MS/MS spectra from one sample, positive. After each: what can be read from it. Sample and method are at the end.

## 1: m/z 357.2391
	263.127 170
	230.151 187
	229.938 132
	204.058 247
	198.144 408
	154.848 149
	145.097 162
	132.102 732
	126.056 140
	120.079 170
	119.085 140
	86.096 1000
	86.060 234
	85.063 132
Small ions: 126.056 C6H8NO2+, 86.096 C5H12N+, 86.060 C4H8NO+. No formula scored well. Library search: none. Eluted at 3.8 min.

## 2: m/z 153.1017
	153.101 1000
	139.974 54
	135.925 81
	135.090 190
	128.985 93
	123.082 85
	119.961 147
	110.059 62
Best ion formula, uncertain: C8H13N2O+. Eluted at 7.2 min.

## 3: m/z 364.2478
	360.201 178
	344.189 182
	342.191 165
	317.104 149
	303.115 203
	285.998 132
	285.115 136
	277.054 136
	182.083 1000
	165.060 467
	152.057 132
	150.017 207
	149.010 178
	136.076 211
Best ion formula, uncertain: C21H34NO4+. A better scan would help confirm this. Some main peaks are unassigned, so the spectrum may be mixed. Eluted at 4.4 min.

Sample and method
Acquired on: maXis 4G
This injection: run type: blank
Dataset: AMG Bloom Attack
Keywords: bacteria, cultures, bloom
Accession: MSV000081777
